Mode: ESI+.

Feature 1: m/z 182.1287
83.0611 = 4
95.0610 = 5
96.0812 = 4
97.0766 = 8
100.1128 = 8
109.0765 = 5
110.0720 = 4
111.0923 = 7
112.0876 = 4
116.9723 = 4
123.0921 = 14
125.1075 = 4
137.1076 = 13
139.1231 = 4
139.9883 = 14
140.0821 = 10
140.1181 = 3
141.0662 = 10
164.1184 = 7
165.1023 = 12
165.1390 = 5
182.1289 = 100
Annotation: Ion C9H16N3O+, likely [M+H]+ of C9H15N3O; structure open. Confidence 0.82. RT 0.4 min.
Peaks: 83.0611 C4H7N2+ (loss of C5H9NO); 95.0610 C5H7N2+ (loss of C4H9NO); 96.0812 C6H10N+ (loss of C3H6N2O); 97.0766 C5H9N2+ (loss of C4H7NO); 100.1128 C6H14N+ (loss of C3H2N2O); 109.0765 C6H9N2+ (loss of C3H7NO); 110.0720 C5H8N3+ (loss of C4H8O); 111.0923 C6H11N2+ (loss of C3H5NO); 112.0876 C5H10N3+ (loss of C4H6O); 123.0921 C7H11N2+ (loss of C2H5NO); 125.1075 C7H13N2+ (loss of C2H3NO); 137.1076 C8H13N2+ (loss of CH3NO); 139.1231 C8H15N2+ (loss of HNCO); 140.0821 C6H10N3O+ (loss of C3H6); 140.1181 C7H14N3+ (loss of C2H2O); 164.1184 C9H14N3+ (loss of H2O); 165.1023 C9H13N2O+ (loss of NH3); 182.1289 C9H16N3O+ precursor

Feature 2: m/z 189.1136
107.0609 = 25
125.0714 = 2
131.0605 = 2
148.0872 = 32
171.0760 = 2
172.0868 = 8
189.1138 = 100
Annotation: Ion formula C10H13N4+; adduct and structure open. This scan alone may not settle the call. Confidence 0.98. RT 0.7 min.
Peaks: 107.0609 C6H7N2+ (loss of C4H6N2); 131.0605 C8H7N2+ (loss of C2H6N2); 148.0872 C8H10N3+ (loss of C2H3N); 172.0868 C10H10N3+ (loss of NH3); 189.1138 C10H13N4+ precursor

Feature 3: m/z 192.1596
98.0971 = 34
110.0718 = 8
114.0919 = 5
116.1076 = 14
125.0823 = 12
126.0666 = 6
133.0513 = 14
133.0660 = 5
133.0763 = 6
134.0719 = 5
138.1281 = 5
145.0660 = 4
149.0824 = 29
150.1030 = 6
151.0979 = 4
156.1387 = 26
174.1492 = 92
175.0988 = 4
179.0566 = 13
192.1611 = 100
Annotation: [M+H]+ of C9H21NO3; best candidate, uncertain: Triisopropanolamine, CC(O)CN(CC(C)O)CC(C)O. Confidence 0.58. RT 0.7 min.
Structure candidates for C9H21NO3 [M+H]+, most likely first: Triisopropanolamine, CC(O)CN(CC(C)O)CC(C)O, p=58%; none of these, p=42%
Peaks: 98.0971 C6H12N+ (loss of C3H10O3); 114.0919 C6H12NO+ (loss of C3H10O2); 116.1076 C6H14NO+ (loss of C3H8O2); 138.1281 C9H16N+ (loss of 3 H2O); 156.1387 C9H18NO+ (loss of 2 H2O); 174.1492 C9H20NO2+ (loss of H2O); 192.1611 C9H22NO3+ precursor

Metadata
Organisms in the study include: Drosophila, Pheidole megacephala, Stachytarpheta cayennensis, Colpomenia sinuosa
Mass spectrometer: Q Exactive
Method: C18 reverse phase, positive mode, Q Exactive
Extract: methanol-water (7:3)
Latitude and longitude as deposited: 21.63 N, 158.05 W
Title: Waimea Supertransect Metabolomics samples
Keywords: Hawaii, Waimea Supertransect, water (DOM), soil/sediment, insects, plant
